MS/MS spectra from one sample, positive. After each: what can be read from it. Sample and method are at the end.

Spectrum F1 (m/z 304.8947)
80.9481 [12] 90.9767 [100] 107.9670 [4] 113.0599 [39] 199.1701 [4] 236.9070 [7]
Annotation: Likely inorganic or metal-containing ion. Estimated probability 0.80. RT 4.4 min.

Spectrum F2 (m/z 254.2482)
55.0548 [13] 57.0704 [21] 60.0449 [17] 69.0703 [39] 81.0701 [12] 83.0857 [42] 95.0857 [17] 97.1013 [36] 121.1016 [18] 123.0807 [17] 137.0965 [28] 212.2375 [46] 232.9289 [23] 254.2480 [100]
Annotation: Ion C16H32NO+, likely [M+H]+ of C16H31NO; structure open. Estimated probability 0.88. RT 4.4 min.
Peak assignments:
m/z 55.0548 C4H7+
m/z 57.0704 C4H9+
m/z 60.0449 C2H6NO+
m/z 69.0703 C5H9+
m/z 81.0701 C6H9+
m/z 83.0857 C6H11+
m/z 95.0857 C7H11+
m/z 97.1013 C7H13+
m/z 121.1016 C9H13+
m/z 123.0807 C8H11O+
m/z 137.0965 C9H13O+
m/z 212.2375 C14H30N+ (C2H2O lost)
m/z 254.2480 C16H32NO+ (precursor)
Candidates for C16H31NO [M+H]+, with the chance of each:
N-[(E)-tetradec-2-enyl]acetamide, CCCCCCCCCCCC=CCNC(C)=O 0.22
not listed 0.78

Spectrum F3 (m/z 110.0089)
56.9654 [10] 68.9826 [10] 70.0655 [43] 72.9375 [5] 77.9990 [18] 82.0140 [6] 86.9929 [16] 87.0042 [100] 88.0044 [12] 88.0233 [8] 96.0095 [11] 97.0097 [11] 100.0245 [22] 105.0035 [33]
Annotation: Likely magnesium adduct ion: MgC3H4NO2+. Estimated probability 0.94. RT 4.4 min.

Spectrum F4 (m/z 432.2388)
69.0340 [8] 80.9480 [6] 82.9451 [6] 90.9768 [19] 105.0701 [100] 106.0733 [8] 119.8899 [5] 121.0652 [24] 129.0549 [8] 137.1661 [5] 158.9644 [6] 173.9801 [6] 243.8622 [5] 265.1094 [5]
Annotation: Tentative composition C24H34NO6+. A better scan would help confirm this. Estimated probability 0.73. RT 4.5 min.
Peak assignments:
m/z 69.0340 C4H5O+
m/z 105.0701 C8H9+
m/z 121.0652 C8H9O+
m/z 129.0549 C6H9O3+

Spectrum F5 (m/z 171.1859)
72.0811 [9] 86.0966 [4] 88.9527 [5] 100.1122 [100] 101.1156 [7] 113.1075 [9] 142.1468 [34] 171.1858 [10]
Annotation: Ion C10H23N2+, likely [M+H]+ of C10H22N2; structure open. Estimated probability 0.88. RT 4.5 min.
Peak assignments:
m/z 72.0811 C4H10N+ (C6H13N lost)
m/z 86.0966 C5H12N+ (C5H11N lost)
m/z 100.1122 C6H14N+ (C4H9N lost)
m/z 113.1075 C6H13N2+ (C4H10 lost)
m/z 171.1858 C10H23N2+ (precursor)
Candidates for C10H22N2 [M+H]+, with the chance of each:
N,N,N',N'-tetraethylethene-1,2-diamine, CCN(C=CN(CC)CC)CC 0.17
not listed 0.83

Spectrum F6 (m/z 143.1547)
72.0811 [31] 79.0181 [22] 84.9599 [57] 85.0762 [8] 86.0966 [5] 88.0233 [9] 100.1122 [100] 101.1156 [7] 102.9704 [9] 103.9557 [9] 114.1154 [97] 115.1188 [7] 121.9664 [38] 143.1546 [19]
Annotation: Ion C8H19N2+, likely [M+H]+ of C8H18N2; structure open. Estimated probability 0.74. RT 4.5 min.
Peak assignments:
m/z 72.0811 C4H10N+ (C4H9N lost)
m/z 85.0762 C4H9N2+ (C4H10 lost)
m/z 86.0966 C5H12N+ (C3H7N lost)
m/z 100.1122 C6H14N+ (C2H5N lost)
m/z 143.1546 C8H19N2+ (precursor)

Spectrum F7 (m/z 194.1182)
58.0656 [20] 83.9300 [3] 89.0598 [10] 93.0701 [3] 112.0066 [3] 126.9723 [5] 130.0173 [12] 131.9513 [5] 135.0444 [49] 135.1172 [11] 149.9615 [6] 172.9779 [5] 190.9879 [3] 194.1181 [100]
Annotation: Tentative composition C11H16NO2+. Estimated probability 0.62. RT 4.6 min.
Peak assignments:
m/z 58.0656 C3H8N+
m/z 93.0701 C7H9+
m/z 135.0444 C8H7O2+ (C3H9N lost)
m/z 135.1172 C10H15+ (CHNO2 lost)
m/z 194.1181 C11H16NO2+ (precursor)
Candidates, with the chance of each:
(3-carboxyphenyl)methyl-trimethylazanium, C[N+](C)(C)Cc1cccc(C(=O)O)c1 as [M]+ 0.34
(4-carboxyphenyl)methyl-trimethylazanium, C[N+](C)(C)Cc1ccc(C(=O)O)cc1 as [M]+ 0.12
1,3-Benzodioxolylbutanamine, CCC(N)Cc1ccc2c(c1)OCO2 as [M+H]+ 0.05
not listed 0.49

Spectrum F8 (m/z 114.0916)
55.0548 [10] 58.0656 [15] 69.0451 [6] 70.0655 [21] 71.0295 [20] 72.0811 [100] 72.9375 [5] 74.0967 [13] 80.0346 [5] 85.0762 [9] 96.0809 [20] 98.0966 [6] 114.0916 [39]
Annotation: Ion C6H12NO+, likely [M+H]+ of C6H11NO; structure open. Estimated probability 0.88. RT 4.6 min.
Peak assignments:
m/z 55.0548 C4H7+ (C2H5NO lost)
m/z 58.0656 C3H8N+ (C3H4O lost)
m/z 70.0655 C4H8N+ (C2H4O lost)
m/z 72.0811 C4H10N+ (C2H2O lost)
m/z 96.0809 C6H10N+ (H2O lost)
m/z 114.0916 C6H12NO+ (precursor)
Candidates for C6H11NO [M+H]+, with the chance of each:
3-iminohexan-2-one, CCCC(=N)C(C)=O 0.08
2-Acetylpyrrolidine, CC(=O)C1CCCN1 0.05
5-iminohexan-2-one, CC(=N)CCC(C)=O 0.03
not listed 0.84

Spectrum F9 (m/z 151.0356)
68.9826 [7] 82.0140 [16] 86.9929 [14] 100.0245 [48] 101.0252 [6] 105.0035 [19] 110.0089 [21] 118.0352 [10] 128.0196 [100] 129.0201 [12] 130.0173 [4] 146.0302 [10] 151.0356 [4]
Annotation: Likely magnesium adduct ion: MgC5H7N2O2+. Estimated probability 0.79. RT 4.6 min.

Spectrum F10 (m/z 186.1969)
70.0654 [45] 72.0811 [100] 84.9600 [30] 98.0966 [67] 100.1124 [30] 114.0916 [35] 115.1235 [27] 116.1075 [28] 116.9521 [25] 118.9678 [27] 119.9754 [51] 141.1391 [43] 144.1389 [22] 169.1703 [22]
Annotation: Ion C10H24N3+, likely [M+H]+ of C10H23N3; structure open. Estimated probability 0.82. RT 4.6 min.
Peak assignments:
m/z 70.0654 C4H8N+
m/z 72.0811 C4H10N+
m/z 98.0966 C6H12N+ (C4H12N2 lost)
m/z 100.1124 C6H14N+ (C4H10N2 lost)
m/z 115.1235 C6H15N2+ (C4H9N lost)
m/z 141.1391 C8H17N2+ (C2H7N lost)
m/z 169.1703 C10H21N2+ (NH3 lost)

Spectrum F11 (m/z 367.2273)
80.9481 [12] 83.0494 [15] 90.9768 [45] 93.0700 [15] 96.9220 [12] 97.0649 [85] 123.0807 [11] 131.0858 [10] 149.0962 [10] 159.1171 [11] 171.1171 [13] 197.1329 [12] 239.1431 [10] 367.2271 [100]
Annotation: [M+H]+ of C24H30O3; best candidate, uncertain: Drospirenone, CC12CCC(=O)C=C1C1CC1C1C2CCC2(C)C1C1CC1C21CCC(=O)O1. Class: Steroids and steroid derivatives. Estimated probability 0.52. RT 4.6 min.
Peak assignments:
m/z 83.0494 C5H7O+
m/z 93.0700 C7H9+
m/z 97.0649 C6H9O+
m/z 123.0807 C8H11O+
m/z 131.0858 C10H11+
m/z 149.0962 C10H13O+
m/z 159.1171 C12H15+
m/z 171.1171 C13H15+
m/z 197.1329 C15H17+
m/z 239.1431 C17H19O+
m/z 367.2271 C24H31O3+ (precursor)
Candidates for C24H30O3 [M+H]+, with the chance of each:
Drospirenone, CC12CCC(=O)C=C1C1CC1C1C2CCC2(C)C1C1CC1C21CCC(=O)O1 0.52
CC1CC2=CC(=O)CCC2(C)C2CCC3(C)C(C4=CC4C34CCC(=O)O4)C12 0.13
CC1=CC2C(CCC3(C)C2C2CC2C32CCC(=O)O2)C2(C)CCC(=O)C=C12 0.08
CC12CCC(=O)C=C1C1CC1C1C2CCC23CCC(=O)OC2(C)C2CC2C13 0.04
CC12CCC(=O)C=C1C1CC1C1C2CCC2(C)C(CCC(=O)O)=C3CC3C12 (in silico) 0.03
not listed 0.20

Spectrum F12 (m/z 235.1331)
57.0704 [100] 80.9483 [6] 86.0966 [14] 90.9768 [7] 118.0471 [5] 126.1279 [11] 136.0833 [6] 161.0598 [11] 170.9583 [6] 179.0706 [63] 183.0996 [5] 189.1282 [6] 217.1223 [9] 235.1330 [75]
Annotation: Neutral losses: C4H8 to 179.0706. Low-mass fragments fit 126.1279 C8H16N+, 86.0966 C5H12N+, 57.0704 C4H9+. No confident formula. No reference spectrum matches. RT 4.7 min.

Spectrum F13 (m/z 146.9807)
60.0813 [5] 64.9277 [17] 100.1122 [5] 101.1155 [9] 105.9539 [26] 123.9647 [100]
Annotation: Likely inorganic or metal-containing ion. Estimated probability 0.80. RT 4.7 min.

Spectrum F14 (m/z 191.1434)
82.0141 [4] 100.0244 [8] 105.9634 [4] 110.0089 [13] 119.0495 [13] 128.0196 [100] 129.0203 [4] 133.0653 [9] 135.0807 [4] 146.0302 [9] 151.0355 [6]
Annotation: Tentative composition C13H19O+. This spectrum alone may not be enough to confirm it. Much of the strong signal is not assigned to this ion. RT 4.7 min.

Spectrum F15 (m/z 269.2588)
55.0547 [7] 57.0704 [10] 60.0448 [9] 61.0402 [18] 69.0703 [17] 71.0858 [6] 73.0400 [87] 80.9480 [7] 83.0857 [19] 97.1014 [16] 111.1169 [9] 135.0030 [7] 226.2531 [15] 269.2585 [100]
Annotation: Ion C16H33N2O+, likely [M+H]+ of C16H32N2O; structure open. Estimated probability 0.80. RT 4.7 min.
Peak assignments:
m/z 55.0547 C4H7+
m/z 57.0704 C4H9+
m/z 60.0448 C2H6NO+
m/z 69.0703 C5H9+
m/z 71.0858 C5H11+
m/z 73.0400 C2H5N2O+
m/z 83.0857 C6H11+
m/z 97.1014 C7H13+
m/z 111.1169 C8H15+
m/z 226.2531 C15H32N+ (HNCO lost)
m/z 269.2585 C16H33N2O+ (precursor)

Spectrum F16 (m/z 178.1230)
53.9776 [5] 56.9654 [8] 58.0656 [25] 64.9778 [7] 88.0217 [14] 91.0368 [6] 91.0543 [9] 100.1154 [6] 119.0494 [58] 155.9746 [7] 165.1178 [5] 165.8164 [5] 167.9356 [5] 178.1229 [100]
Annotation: The ion is C11H16NO+. A better scan would help confirm this. Estimated probability 0.98. RT 4.7 min.
Peak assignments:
m/z 58.0656 C3H8N+
m/z 91.0543 C7H7+ (C4H9NO lost)
m/z 119.0494 C8H7O+ (C3H9N lost)
m/z 178.1229 C11H16NO+ (precursor)
Candidates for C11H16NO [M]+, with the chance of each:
(2-formylphenyl)methyl-trimethylazanium, C[N+](C)(C)Cc1ccccc1C=O 0.26
trimethyl(phenacyl)azanium, C[N+](C)(C)CC(=O)c1ccccc1 0.16
(3-formylphenyl)methyl-trimethylazanium, C[N+](C)(C)Cc1cccc(C=O)c1 0.08
(4-formylphenyl)methyl-trimethylazanium, C[N+](C)(C)Cc1ccc(C=O)cc1 0.05
not listed 0.45

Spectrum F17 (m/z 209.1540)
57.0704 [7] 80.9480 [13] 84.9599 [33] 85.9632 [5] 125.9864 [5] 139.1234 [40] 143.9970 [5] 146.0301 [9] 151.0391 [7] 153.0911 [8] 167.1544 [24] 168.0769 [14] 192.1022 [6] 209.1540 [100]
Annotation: Tentative composition C13H21O2+. This spectrum alone may not be enough to confirm it. Much of the strong signal is not assigned to this ion. RT 4.7 min.

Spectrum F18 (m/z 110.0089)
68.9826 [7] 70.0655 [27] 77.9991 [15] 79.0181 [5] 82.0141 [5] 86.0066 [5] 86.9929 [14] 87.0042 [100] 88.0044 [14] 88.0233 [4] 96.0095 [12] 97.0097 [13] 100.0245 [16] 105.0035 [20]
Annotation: Likely magnesium adduct ion: MgC3H4NO2+. Estimated probability 0.94. RT 4.8 min.

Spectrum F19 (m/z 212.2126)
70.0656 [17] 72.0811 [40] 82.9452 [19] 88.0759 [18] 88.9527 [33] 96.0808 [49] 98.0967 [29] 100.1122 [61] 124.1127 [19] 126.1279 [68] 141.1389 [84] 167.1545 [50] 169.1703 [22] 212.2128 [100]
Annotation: Ion C12H26N3+, likely [M+H]+ of C12H25N3; structure open. Estimated probability 0.87. RT 4.9 min.
Peak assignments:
m/z 70.0656 C4H8N+
m/z 72.0811 C4H10N+
m/z 96.0808 C6H10N+
m/z 98.0967 C6H12N+
m/z 100.1122 C6H14N+
m/z 124.1127 C8H14N+ (C4H12N2 lost)
m/z 126.1279 C8H16N+ (C4H10N2 lost)
m/z 141.1389 C8H17N2+ (C4H9N lost)
m/z 167.1545 C10H19N2+ (C2H7N lost)
m/z 169.1703 C10H21N2+ (C2H5N lost)
m/z 212.2128 C12H26N3+ (precursor)

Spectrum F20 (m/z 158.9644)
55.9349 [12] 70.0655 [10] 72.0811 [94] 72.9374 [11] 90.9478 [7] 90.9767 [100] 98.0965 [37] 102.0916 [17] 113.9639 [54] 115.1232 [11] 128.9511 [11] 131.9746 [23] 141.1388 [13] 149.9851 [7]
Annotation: Likely inorganic or metal-containing ion. A better scan would help confirm this. Estimated probability 0.78. RT 4.9 min.

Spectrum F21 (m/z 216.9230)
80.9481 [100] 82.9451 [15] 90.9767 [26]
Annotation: Likely salt cluster ion: C2O2ClF3Na3+. Estimated probability 0.97. RT 4.9 min.

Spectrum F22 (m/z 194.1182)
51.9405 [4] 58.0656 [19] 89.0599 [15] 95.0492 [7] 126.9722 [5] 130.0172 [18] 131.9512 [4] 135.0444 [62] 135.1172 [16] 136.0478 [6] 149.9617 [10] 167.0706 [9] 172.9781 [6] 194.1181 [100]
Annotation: Tentative composition C11H16NO2+. Estimated probability 0.62. RT 4.9 min.
Peak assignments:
m/z 58.0656 C3H8N+
m/z 95.0492 C6H7O+ (C5H9NO lost)
m/z 135.0444 C8H7O2+ (C3H9N lost)
m/z 135.1172 C10H15+ (CHNO2 lost)
m/z 194.1181 C11H16NO2+ (precursor)
Candidates, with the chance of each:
(3-carboxyphenyl)methyl-trimethylazanium, C[N+](C)(C)Cc1cccc(C(=O)O)c1 as [M]+ 0.34
(4-carboxyphenyl)methyl-trimethylazanium, C[N+](C)(C)Cc1ccc(C(=O)O)cc1 as [M]+ 0.12
1,3-Benzodioxolylbutanamine, CCC(N)Cc1ccc2c(c1)OCO2 as [M+H]+ 0.05
not listed 0.49

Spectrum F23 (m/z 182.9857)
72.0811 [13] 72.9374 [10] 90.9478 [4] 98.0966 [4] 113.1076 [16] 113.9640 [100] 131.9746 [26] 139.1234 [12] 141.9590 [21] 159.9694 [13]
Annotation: Likely inorganic or metal-containing ion. Estimated probability 0.80. RT 4.9 min.

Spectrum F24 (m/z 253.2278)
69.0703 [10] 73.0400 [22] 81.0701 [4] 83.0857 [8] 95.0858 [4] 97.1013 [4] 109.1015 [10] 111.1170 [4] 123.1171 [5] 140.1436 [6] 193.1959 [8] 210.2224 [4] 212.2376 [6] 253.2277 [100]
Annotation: Tentative composition C15H29N2O+. Estimated probability 0.80. RT 5.0 min.
Peak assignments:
m/z 69.0703 C5H9+
m/z 73.0400 C2H5N2O+
m/z 81.0701 C6H9+
m/z 83.0857 C6H11+
m/z 95.0858 C7H11+
m/z 97.1013 C7H13+
m/z 109.1015 C8H13+
m/z 111.1170 C8H15+
m/z 123.1171 C9H15+
m/z 140.1436 C9H18N+
m/z 193.1959 C14H25+ (CH4N2O lost)
m/z 210.2224 C14H28N+ (HNCO lost)
m/z 253.2277 C15H29N2O+ (precursor)

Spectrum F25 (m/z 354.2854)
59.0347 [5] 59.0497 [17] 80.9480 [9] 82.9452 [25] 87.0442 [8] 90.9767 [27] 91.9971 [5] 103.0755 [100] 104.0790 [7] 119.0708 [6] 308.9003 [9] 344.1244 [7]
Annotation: [M+NH4]+ of C17H36O6; best candidate, uncertain: CCCCOCCOCCOCOCCOCCOCCCC. Estimated probability 0.59. RT 5.0 min.
Peak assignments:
m/z 59.0497 C3H7O+
m/z 87.0442 C4H7O2+
m/z 103.0755 C5H11O2+
m/z 119.0708 C5H11O3+
Candidates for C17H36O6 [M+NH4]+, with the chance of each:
CCCCOCCOCCOCOCCOCCOCCCC 0.59
not listed 0.41

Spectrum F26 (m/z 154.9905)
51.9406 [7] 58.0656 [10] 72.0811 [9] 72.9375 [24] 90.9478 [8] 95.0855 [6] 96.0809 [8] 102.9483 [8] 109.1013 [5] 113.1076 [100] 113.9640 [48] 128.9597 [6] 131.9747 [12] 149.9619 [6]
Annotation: Likely inorganic or metal-containing ion. Estimated probability 0.80. RT 5.0 min.

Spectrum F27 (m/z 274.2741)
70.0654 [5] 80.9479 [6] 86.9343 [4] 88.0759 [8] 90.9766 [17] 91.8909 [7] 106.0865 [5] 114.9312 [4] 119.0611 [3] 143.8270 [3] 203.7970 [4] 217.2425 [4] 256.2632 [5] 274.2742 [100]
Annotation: The ion is C16H36NO2+. A better scan would help confirm this. RT 5.0 min.

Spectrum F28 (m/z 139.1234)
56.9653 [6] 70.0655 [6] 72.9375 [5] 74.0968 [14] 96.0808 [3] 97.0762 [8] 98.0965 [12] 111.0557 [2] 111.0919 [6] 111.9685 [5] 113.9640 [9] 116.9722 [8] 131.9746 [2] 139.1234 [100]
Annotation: Tentative composition C8H15N2+. A better scan would help confirm this. Estimated probability 0.83. RT 5.0 min.
Peak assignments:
m/z 70.0655 C4H8N+ (C4H7N lost)
m/z 74.0968 C4H12N+ (C4H3N lost)
m/z 96.0808 C6H10N+ (C2H5N lost)
m/z 97.0762 C5H9N2+ (C3H6 lost)
m/z 98.0965 C6H12N+ (C2H3N lost)
m/z 111.0919 C6H11N2+ (C2H4 lost)
m/z 139.1234 C8H15N2+ (precursor)

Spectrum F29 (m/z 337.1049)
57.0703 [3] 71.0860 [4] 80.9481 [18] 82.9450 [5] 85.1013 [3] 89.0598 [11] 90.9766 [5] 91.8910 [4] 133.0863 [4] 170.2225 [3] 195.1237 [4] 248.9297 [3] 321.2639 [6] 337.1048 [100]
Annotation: Tentative composition C18H18NaO5+. This ion alone may not settle the call. RT 5.1 min.

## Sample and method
Source: Homo sapiens
Mass spectrometer: Q Exactive
Run details: material: serum
Data set: U19 T1000 Serum Untargeted Metabolomics
